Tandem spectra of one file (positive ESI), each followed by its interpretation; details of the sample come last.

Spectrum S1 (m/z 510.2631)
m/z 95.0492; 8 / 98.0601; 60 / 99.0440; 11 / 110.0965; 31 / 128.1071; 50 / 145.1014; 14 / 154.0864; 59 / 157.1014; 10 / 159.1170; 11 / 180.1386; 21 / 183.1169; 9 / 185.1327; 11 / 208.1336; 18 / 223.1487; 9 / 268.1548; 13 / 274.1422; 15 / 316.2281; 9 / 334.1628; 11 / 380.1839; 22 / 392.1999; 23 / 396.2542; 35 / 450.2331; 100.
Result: Ion C27H41ClNO6+, likely [M+H]+ of C27H40ClNO6; structure open. Estimated probability 0.85. RT = 9.0 min.
Assigned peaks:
- m/z 95.0492 C6H7O+
- m/z 98.0601 C5H8NO+
- m/z 99.0440 C5H7O2+
- m/z 110.0965 C7H12N+
- m/z 128.1071 C7H14NO+
- m/z 145.1014 C11H13+
- m/z 154.0864 C8H12NO2+
- m/z 157.1014 C12H13+
- m/z 159.1170 C12H15+
- m/z 180.1386 C11H18NO+
- m/z 183.1169 C14H15+
- m/z 185.1327 C14H17+
- m/z 208.1336 C12H18NO2+
- m/z 223.1487 C17H19+
- m/z 268.1548 C14H22NO4+
- m/z 316.2281 C20H30NO2+
- m/z 380.1839 C17H31ClNO6+
- m/z 392.1999 C22H31ClNO3+
- m/z 396.2542 C25H34NO3+

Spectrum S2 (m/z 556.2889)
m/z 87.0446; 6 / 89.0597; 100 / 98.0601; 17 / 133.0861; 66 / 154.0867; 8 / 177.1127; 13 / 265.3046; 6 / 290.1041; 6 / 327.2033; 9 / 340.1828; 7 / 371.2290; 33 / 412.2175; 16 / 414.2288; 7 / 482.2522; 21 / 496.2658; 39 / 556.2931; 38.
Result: Ion C29H43NNaO8+, likely [M+Na]+ of C29H43NO8; structure open. This scan alone may not settle the call. Estimated probability 0.91. RT = 9.0 min.
Assigned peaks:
- m/z 87.0446 C4H7O2+
- m/z 98.0601 C5H8NO+
- m/z 154.0867 C8H12NO2+
- m/z 414.2288 C24H32NO5+
- m/z 496.2658 C27H39NNaO6+ (loss of C2H4O2)
- m/z 556.2931 C29H43NNaO8+ precursor

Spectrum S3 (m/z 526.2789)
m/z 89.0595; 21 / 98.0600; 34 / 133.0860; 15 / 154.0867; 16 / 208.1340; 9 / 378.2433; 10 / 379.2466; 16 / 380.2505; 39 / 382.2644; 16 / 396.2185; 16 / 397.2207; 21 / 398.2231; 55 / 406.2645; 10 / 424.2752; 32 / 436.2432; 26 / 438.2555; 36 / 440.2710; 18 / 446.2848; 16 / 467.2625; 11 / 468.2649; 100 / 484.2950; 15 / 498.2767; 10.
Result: Ion formula probably C28H41NNaO7+. This scan alone may not settle the call. RT = 9.3 min

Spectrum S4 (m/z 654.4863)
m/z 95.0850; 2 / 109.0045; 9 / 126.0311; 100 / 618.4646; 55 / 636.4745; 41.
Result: Ion C37H69NO6P+, likely [M+H]+ of C37H68NO6P; structure open. Class: Prenol lipids. Estimated probability 0.72. RT = 9.1 min.
Chance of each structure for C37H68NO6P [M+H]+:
- 14% CC(CCC(O)C(O)C(O)COP(=O)(O)CCN)C1CCC2(C)C1CCC1(C)C2CCC2C3(C)CCCC(C)(C)C3CCC21C (in silico)
- 86% none of these
Assigned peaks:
- m/z 109.0045 C2H6O3P+
- m/z 126.0311 C2H9NO3P+
- m/z 618.4646 C37H65NO4P+ (loss of 2 H2O)
- m/z 636.4745 C37H67NO5P+ (loss of H2O)

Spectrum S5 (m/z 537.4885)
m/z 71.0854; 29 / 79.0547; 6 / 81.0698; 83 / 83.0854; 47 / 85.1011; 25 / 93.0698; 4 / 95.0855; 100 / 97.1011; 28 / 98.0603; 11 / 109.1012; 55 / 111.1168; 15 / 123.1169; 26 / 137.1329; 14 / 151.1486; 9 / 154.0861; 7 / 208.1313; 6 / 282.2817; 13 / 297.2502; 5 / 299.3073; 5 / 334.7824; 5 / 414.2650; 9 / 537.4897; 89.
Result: Low-mass fragments fit 154.0861 C8H12NO2+, 151.1486 C11H19+, 137.1329 C10H17+, 123.1169 C9H15+, 111.1168 C8H15+, 109.1012 C8H13+, 98.0603 C5H8NO+, 97.1011 C7H13+, 95.0855 C7H11+, 85.1011 C6H13+, 83.0854 C6H11+, 81.0698 C6H9+, 79.0547 C6H7+, 71.0854 C5H11+. No formula scored well. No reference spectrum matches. RT = 9.2 min

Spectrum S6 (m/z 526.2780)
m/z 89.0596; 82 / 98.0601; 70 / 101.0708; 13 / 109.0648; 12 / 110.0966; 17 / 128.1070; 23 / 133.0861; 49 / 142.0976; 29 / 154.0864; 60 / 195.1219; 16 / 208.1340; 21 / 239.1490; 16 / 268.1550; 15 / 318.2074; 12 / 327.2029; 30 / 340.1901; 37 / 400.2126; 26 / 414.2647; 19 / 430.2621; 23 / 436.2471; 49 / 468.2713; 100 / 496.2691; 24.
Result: Ion formula probably C28H41NNaO7+. This scan alone may not settle the call. Estimated probability 0.80. RT = 9.1 min.
Chance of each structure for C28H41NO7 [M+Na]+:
- 14% CC(=O)OC(C)C=CC(=O)NC1CC(C)C(CC=C(C)C=CC2CC3(CO3)CC(CC=O)O2)OC1C
- 14% Spliceostatin B, C=C1CC(C=CC(C)=CCC2OC(C)C(NC(=O)C=CC(C)OC(C)=O)CC2C)OC(CC(=O)O)C1
- 13% CC(=O)OC(C)C=CC(=O)NC1CC(C)C(CC=C(C)C=CC2OC3(CC3)CC3(CO3)C2O)OC1C
- 59% none of these
Assigned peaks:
- m/z 98.0601 C5H8NO+
- m/z 109.0648 C7H9O+
- m/z 110.0966 C7H12N+
- m/z 128.1070 C7H14NO+
- m/z 154.0864 C8H12NO2+
- m/z 195.1219 C8H19O5+
- m/z 208.1340 C12H18NO2+
- m/z 239.1490 C10H23O6+
- m/z 268.1550 C14H22NO4+
- m/z 318.2074 C19H28NO3+
- m/z 340.1901 C21H26NO3+
- m/z 400.2126 C23H30NO5+
- m/z 414.2647 C25H36NO4+
- m/z 468.2713 C26H39NNaO5+ (loss of C2H2O2)
- m/z 496.2691 C27H39NNaO6+ (loss of CH2O)

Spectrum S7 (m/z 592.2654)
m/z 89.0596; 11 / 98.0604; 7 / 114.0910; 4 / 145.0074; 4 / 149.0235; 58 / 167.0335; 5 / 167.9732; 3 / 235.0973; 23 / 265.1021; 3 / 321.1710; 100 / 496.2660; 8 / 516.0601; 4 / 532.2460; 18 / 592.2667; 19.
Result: Low-mass fragments fit 98.0604 C5H8NO+, 89.0596 C4H9O2+. Formula candidates: C28H44NNaO9P+ (score 0.13, explains 96%). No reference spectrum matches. RT = 9.2 min

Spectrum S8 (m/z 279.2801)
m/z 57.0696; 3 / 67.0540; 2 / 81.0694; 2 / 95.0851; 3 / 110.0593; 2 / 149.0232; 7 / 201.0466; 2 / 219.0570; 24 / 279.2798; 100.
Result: Low-mass fragments fit 95.0851 C7H11+, 81.0694 C6H9+, 67.0540 C5H7+, 57.0696 C4H9+. No formula scored well. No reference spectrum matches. RT = 9.1 min

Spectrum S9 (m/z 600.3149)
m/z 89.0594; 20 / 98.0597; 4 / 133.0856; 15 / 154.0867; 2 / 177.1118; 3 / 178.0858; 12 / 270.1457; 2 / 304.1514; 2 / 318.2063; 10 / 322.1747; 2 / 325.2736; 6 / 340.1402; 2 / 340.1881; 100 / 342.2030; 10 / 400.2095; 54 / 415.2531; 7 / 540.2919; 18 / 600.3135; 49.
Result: Tentatively CC(=O)OC(C)C=CC(=O)NC1CC(C)C(CC=C(C)C=CC2OC(CC(=O)CCCO)CC3(CO3)C2O)OC1C or a related isomer (C31H47NO9, [M+Na]+). Class: Organooxygen compounds. Estimated probability 0.52. RT = 9.1 min.
Chance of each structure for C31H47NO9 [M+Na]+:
- 40% CC(=O)OC(C)C=CC(=O)NC1CC(C)C(CC=C(C)C=CC2OC(CC(=O)CCCO)CC3(CO3)C2O)OC1C
- 60% none of these
Assigned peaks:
- m/z 98.0597 C5H8NO+
- m/z 178.0858 C10H12NO2+
- m/z 318.2063 C19H28NO3+
- m/z 325.2736 C20H37O3+
- m/z 340.1881 C19H27NNaO3+
- m/z 342.2030 C19H29NNaO3+
- m/z 400.2095 C21H31NNaO5+
- m/z 540.2919 C29H43NNaO7+ (loss of C2H4O2)
- m/z 600.3135 C31H47NNaO9+ precursor

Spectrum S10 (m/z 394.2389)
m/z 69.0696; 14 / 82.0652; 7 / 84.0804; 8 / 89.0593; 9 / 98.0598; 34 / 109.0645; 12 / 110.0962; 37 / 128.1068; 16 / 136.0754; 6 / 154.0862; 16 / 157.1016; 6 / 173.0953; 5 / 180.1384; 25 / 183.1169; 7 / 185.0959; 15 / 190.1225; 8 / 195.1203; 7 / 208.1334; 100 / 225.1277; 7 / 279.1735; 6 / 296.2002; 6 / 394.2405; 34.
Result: Formula candidates: C25H32NO3+ (score 0.86, explains 96%). Assuming C25H32NO3+: assigned ions: 296.2002 C20H26NO+, 279.1735 C20H23O+, 225.1277 C16H17O+, 208.1334 C12H18NO2+, 190.1225 C12H16NO+, 185.0959 C13H13O+, 183.1169 C14H15+, 180.1384 C11H18NO+, 173.0953 C12H13O+, 157.1016 C12H13+, 154.0862 C8H12NO2+, 136.0754 C8H10NO+, 128.1068 C7H14NO+, 110.0962 C7H12N+, 109.0645 C7H9O+, 98.0598 C5H8NO+, 84.0804 C5H10N+, 82.0652 C5H8N+, 69.0696 C5H9+. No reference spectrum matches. RT = 9.1 min

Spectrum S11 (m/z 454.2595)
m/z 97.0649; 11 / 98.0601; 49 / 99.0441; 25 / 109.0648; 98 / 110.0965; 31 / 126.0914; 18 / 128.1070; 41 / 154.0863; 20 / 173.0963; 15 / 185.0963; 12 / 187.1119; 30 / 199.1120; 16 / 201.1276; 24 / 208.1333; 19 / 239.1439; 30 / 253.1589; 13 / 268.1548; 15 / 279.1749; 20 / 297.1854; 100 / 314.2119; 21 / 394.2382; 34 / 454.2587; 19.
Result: Tentatively C=C1CC2(CO2)C(O)C(C=CC(C)=CCC2OC(C)C(NC(=O)C=CC(C)OC(C)=O)CC2C)O1 or a related isomer (C27H39NO7, [M+H-2H2O]+). Estimated probability 0.50. RT = 9.2 min.
Chance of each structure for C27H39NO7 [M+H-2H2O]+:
- 32% C=C1CC2(CO2)C(O)C(C=CC(C)=CCC2OC(C)C(NC(=O)C=CC(C)OC(C)=O)CC2C)O1
- 68% none of these
Assigned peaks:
- m/z 97.0649 C6H9O+
- m/z 98.0601 C5H8NO+
- m/z 99.0441 C5H7O2+
- m/z 109.0648 C7H9O+
- m/z 110.0965 C7H12N+
- m/z 126.0914 C7H12NO+
- m/z 128.1070 C7H14NO+
- m/z 154.0863 C8H12NO2+
- m/z 173.0963 C12H13O+
- m/z 185.0963 C13H13O+
- m/z 187.1119 C13H15O+
- m/z 199.1120 C14H15O+
- m/z 201.1276 C14H17O+
- m/z 208.1333 C12H18NO2+
- m/z 239.1439 C17H19O+
- m/z 253.1589 C18H21O+
- m/z 268.1548 C14H22NO4+
- m/z 279.1749 C20H23O+
- m/z 297.1854 C20H25O2+
- m/z 314.2119 C20H28NO2+
- m/z 394.2382 C25H32NO3+ (loss of C2H4O2)
- m/z 454.2587 C27H36NO5+ precursor

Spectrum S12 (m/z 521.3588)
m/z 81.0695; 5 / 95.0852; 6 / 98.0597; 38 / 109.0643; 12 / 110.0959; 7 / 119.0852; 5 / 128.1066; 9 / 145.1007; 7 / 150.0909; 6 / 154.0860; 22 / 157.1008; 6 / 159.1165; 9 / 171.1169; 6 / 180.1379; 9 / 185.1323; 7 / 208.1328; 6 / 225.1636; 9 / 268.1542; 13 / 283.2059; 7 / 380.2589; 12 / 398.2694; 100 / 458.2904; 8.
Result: Ion formula probably C29H49N2O6+. RT = 9.1 min

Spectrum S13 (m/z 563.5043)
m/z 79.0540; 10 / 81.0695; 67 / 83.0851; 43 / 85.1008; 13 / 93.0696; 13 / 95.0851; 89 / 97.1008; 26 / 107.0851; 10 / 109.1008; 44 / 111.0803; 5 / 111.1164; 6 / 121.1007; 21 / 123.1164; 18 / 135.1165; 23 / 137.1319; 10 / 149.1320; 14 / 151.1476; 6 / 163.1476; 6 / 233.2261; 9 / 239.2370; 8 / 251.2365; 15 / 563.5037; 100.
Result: Ion formula probably C36H67O4+. Estimated probability 0.82. RT = 9.0 min.
Assigned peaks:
- m/z 79.0540 C6H7+
- m/z 81.0695 C6H9+
- m/z 83.0851 C6H11+
- m/z 85.1008 C6H13+
- m/z 93.0696 C7H9+
- m/z 95.0851 C7H11+
- m/z 97.1008 C7H13+
- m/z 107.0851 C8H11+
- m/z 109.1008 C8H13+
- m/z 111.0803 C7H11O+
- m/z 111.1164 C8H15+
- m/z 121.1007 C9H13+
- m/z 123.1164 C9H15+
- m/z 135.1165 C10H15+
- m/z 137.1319 C10H17+
- m/z 149.1320 C11H17+
- m/z 151.1476 C11H19+
- m/z 163.1476 C12H19+
- m/z 233.2261 C17H29+
- m/z 239.2370 C16H31O+
- m/z 251.2365 C17H31O+
- m/z 563.5037 C36H67O4+ precursor

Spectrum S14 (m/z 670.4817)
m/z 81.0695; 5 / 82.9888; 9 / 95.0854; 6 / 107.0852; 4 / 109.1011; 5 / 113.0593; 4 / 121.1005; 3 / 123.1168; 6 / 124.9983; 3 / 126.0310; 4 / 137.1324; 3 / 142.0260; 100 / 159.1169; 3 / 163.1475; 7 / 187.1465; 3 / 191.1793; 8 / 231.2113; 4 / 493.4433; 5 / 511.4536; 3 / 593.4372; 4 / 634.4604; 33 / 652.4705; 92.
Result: Mass differences fit H2O to 652.4705, 2 H2O to 634.4604. Low-mass fragments fit 163.1475 C12H19+, 123.1168 C9H15+, 109.1011 C8H13+, 95.0854 C7H11+. No formula scored well. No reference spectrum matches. RT = 9.2 min

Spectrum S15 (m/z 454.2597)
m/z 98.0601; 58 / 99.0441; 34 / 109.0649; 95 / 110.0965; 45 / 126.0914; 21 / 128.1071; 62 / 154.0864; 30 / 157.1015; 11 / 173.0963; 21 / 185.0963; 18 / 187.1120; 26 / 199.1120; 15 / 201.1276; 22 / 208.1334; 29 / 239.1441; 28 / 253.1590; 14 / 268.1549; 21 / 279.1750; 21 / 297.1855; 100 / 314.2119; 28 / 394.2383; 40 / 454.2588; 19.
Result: Tentatively C=C1CC2(CO2)C(O)C(C=CC(C)=CCC2OC(C)C(NC(=O)C=CC(C)OC(C)=O)CC2C)O1 or a related isomer (C27H39NO7, [M+H-2H2O]+). Estimated probability 0.51. RT = 9.0 min.
Chance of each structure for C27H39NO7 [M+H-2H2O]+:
- 32% C=C1CC2(CO2)C(O)C(C=CC(C)=CCC2OC(C)C(NC(=O)C=CC(C)OC(C)=O)CC2C)O1
- 68% none of these
Assigned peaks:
- m/z 98.0601 C5H8NO+
- m/z 99.0441 C5H7O2+
- m/z 109.0649 C7H9O+
- m/z 110.0965 C7H12N+
- m/z 126.0914 C7H12NO+
- m/z 128.1071 C7H14NO+
- m/z 154.0864 C8H12NO2+
- m/z 157.1015 C12H13+
- m/z 173.0963 C12H13O+
- m/z 185.0963 C13H13O+
- m/z 187.1120 C13H15O+
- m/z 199.1120 C14H15O+
- m/z 201.1276 C14H17O+
- m/z 208.1334 C12H18NO2+
- m/z 253.1590 C18H21O+
- m/z 268.1549 C14H22NO4+
- m/z 279.1750 C20H23O+
- m/z 297.1855 C20H25O2+
- m/z 314.2119 C20H28NO2+
- m/z 394.2383 C25H32NO3+ (loss of C2H4O2)
- m/z 454.2588 C27H36NO5+ precursor

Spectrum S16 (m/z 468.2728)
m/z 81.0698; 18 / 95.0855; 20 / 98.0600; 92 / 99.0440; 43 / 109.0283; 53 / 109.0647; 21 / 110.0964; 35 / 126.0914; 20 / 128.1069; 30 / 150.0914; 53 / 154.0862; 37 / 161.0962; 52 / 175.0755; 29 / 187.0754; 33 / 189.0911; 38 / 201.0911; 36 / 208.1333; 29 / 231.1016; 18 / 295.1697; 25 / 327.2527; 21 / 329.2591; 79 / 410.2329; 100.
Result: The ion is C21H43NO8P+. Class: Glycerophospholipids. This scan alone may not settle the call. Estimated probability 0.97. RT = 9.0 min.
Assigned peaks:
- m/z 81.0698 C6H9+
- m/z 95.0855 C7H11+
- m/z 98.0600 C5H8NO+
- m/z 99.0440 C5H7O2+
- m/z 109.0283 C6H5O2+
- m/z 109.0647 C7H9O+
- m/z 110.0964 C7H12N+
- m/z 126.0914 C7H12NO+
- m/z 128.1069 C7H14NO+
- m/z 150.0914 C9H12NO+
- m/z 154.0862 C8H12NO2+
- m/z 161.0962 C11H13O+
- m/z 175.0755 C11H11O2+
- m/z 187.0754 C12H11O2+
- m/z 189.0911 C12H13O2+
- m/z 201.0911 C13H13O2+
- m/z 208.1333 C12H18NO2+
- m/z 231.1016 C14H15O3+
- m/z 327.2527 C19H35O4+

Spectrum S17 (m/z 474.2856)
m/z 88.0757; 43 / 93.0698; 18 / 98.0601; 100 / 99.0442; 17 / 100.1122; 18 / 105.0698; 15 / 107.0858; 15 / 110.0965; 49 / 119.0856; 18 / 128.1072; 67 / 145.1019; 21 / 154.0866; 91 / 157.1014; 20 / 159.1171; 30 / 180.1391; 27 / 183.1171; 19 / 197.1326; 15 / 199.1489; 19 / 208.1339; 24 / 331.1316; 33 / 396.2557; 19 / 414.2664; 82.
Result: Tentatively CC(=O)OC(C)C=CC(=O)NC1CC(C)C(CC=C(C)C=CC2OC(C)CC3(CO3)C2O)OC1C or a related isomer (C27H41NO7, [M+H-H2O]+). Estimated probability 0.51. RT = 9.1 min.
Chance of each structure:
- 11% CC(=O)OC(C)C=CC(=O)NC1CC(C)C(CC=C(C)C=CC2OC(C)CC3(CO3)C2O)OC1C as [M+H-H2O]+
- 4% CC(=O)OC(C)C=CC(=O)NC1CC(C)C(CC=C(C)C=CC2CC3(CO3)CC(C)(O)O2)OC1C as [M+H-H2O]+
- 3% CC(=O)OC(C)C=CC(=O)NC1CC(C)C(CC=C(C)C=CC2CC3(C=C(C)O2)CO3)OC1C as [M+H]+ (in silico)
- 82% none of these
Assigned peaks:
- m/z 88.0757 C4H10NO+
- m/z 93.0698 C7H9+
- m/z 98.0601 C5H8NO+
- m/z 99.0442 C5H7O2+
- m/z 100.1122 C6H14N+
- m/z 105.0698 C8H9+
- m/z 107.0858 C8H11+
- m/z 110.0965 C7H12N+
- m/z 119.0856 C9H11+
- m/z 128.1072 C7H14NO+
- m/z 145.1019 C11H13+
- m/z 154.0866 C8H12NO2+
- m/z 157.1014 C12H13+
- m/z 159.1171 C12H15+
- m/z 180.1391 C11H18NO+
- m/z 183.1171 C14H15+
- m/z 197.1326 C15H17+
- m/z 199.1489 C15H19+
- m/z 208.1339 C12H18NO2+

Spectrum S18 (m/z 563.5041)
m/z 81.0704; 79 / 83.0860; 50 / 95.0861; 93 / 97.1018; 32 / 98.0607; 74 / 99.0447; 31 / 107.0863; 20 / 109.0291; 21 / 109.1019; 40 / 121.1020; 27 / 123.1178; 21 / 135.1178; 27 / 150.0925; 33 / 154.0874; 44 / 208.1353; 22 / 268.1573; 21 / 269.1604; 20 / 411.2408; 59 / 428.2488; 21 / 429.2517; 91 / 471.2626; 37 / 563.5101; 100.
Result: Low-mass fragments fit 99.0447 C5H7O2+, 98.0607 C5H8NO+, 97.1018 C7H13+, 95.0861 C7H11+, 83.0860 C6H11+, 81.0704 C6H9+. No formula scored well. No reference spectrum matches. RT = 9.3 min

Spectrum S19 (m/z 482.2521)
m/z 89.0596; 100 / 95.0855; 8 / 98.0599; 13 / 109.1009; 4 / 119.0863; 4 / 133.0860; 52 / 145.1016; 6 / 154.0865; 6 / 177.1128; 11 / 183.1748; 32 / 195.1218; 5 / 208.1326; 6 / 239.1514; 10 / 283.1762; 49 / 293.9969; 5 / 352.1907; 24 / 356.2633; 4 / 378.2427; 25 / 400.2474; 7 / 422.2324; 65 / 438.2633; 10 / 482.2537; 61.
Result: [M+Na]+ of C26H37NO6; best candidate, uncertain: Spliceostatin E, CC(=O)OC(C)C=CC(=O)NC1CC(C)C(CC=C(C)C=CC2CC(C)=CC(=O)O2)OC1C. This scan alone may not settle the call. Estimated probability 0.54. RT = 9.2 min.
Chance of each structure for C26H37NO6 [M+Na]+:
- 54% Spliceostatin E, CC(=O)OC(C)C=CC(=O)NC1CC(C)C(CC=C(C)C=CC2CC(C)=CC(=O)O2)OC1C
- 46% none of these
Assigned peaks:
- m/z 95.0855 C7H11+
- m/z 98.0599 C5H8NO+
- m/z 109.1009 C8H13+
- m/z 119.0863 C9H11+
- m/z 145.1016 C11H13+
- m/z 154.0865 C8H12NO2+
- m/z 183.1748 C12H23O+
- m/z 195.1218 C8H19O5+
- m/z 208.1326 C12H18NO2+
- m/z 239.1514 C13H21NO3+•
- m/z 352.1907 C22H26NO3+
- m/z 378.2427 C25H32NO2+
- m/z 422.2324 C26H32NO4+ (loss of H5NaO2)
- m/z 438.2633 C25H37NNaO4+ (loss of CO2)
- m/z 482.2537 C26H37NNaO6+ precursor

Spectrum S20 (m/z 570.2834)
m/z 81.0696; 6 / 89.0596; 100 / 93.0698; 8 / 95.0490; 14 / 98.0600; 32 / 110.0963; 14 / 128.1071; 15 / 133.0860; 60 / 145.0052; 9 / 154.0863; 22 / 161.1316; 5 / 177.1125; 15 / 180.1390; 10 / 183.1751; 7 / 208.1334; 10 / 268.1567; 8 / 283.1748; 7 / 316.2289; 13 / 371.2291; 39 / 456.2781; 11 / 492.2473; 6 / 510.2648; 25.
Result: Low-mass fragments fit 154.0863 C8H12NO2+, 133.0860 C6H13O3+, 128.1071 C7H14NO+, 110.0963 C7H12N+, 98.0600 C5H8NO+, 95.0490 C6H7O+, 93.0698 C7H9+, 89.0596 C4H9O2+, 81.0696 C6H9+. Commonly read as 133.0860 (polyethylene glycol unit), 89.0596 (polyethylene glycol unit), though other structures fit. No formula scored well. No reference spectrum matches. RT = 9.2 min

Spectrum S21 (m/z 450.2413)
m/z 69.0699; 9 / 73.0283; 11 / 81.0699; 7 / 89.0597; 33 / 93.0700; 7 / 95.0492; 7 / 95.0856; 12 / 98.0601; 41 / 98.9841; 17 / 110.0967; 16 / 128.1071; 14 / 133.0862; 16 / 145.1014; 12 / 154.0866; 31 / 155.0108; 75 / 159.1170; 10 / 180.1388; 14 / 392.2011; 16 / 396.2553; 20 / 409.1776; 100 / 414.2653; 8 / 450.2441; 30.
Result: Low-mass fragments fit 159.1170 C12H15+, 154.0866 C8H12NO2+, 145.1014 C11H13+, 133.0862 C6H13O3+, 128.1071 C7H14NO+, 110.0967 C7H12N+, 98.0601 C5H8NO+, 95.0856 C7H11+, 95.0492 C6H7O+, 93.0700 C7H9+, 89.0597 C4H9O2+, 81.0699 C6H9+, 73.0283 C3H5O2+, 69.0699 C5H9+. Commonly read as 133.0862 (polyethylene glycol unit), 89.0597 (polyethylene glycol unit), though other structures fit. No formula scored well. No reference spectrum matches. RT = 9.1 min

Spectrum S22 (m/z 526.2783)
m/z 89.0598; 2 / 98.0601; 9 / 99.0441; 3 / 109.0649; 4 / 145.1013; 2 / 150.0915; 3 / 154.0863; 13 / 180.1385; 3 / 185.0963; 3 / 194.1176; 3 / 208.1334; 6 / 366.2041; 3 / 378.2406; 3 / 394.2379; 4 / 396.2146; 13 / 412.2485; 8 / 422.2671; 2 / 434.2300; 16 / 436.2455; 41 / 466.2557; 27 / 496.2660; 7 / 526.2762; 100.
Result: Ion C28H41NNaO7+, likely [M+Na]+ of C28H41NO7; structure open. Estimated probability 0.71. RT = 9.3 min.
Chance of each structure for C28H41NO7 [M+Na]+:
- 19% CC(=O)OC(C)C=CC(=O)NC1CC(C)C(CC=C(C)C=CC2CC3(CO3)CC(CC=O)O2)OC1C
- 19% Spliceostatin B, C=C1CC(C=CC(C)=CCC2OC(C)C(NC(=O)C=CC(C)OC(C)=O)CC2C)OC(CC(=O)O)C1
- 18% CC(=O)OC(C)C=CC(=O)NC1CC(C)C(CC=C(C)C=CC2OC3(CC3)CC3(CO3)C2O)OC1C
- 44% none of these
Assigned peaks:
- m/z 98.0601 C5H8NO+
- m/z 99.0441 C5H7O2+
- m/z 109.0649 C7H9O+
- m/z 145.1013 C11H13+
- m/z 150.0915 C9H12NO+
- m/z 154.0863 C8H12NO2+
- m/z 180.1385 C11H18NO+
- m/z 185.0963 C13H13O+
- m/z 194.1176 C11H16NO2+
- m/z 208.1334 C12H18NO2+
- m/z 366.2041 C21H29NNaO3+
- m/z 378.2406 C23H33NNaO2+
- m/z 394.2379 C25H32NO3+
- m/z 396.2146 C22H31NNaO4+
- m/z 412.2485 C25H34NO4+
- m/z 434.2300 C25H33NNaO4+ (loss of C3H8O3)
- m/z 436.2455 C25H35NNaO4+ (loss of C3H6O3)
- m/z 466.2557 C26H37NNaO5+ (loss of C2H4O2)
- m/z 496.2660 C27H39NNaO6+ (loss of CH2O)
- m/z 526.2762 C28H41NNaO7+ precursor

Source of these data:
Organism: Burkholderia
Instrument: Orbitrap ID-X
Preparation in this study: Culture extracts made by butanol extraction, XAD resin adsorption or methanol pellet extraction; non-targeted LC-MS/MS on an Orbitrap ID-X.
Medium: M9
Method: Orbitrap ID-X LC-MS/MS
Extract: butanol
Title: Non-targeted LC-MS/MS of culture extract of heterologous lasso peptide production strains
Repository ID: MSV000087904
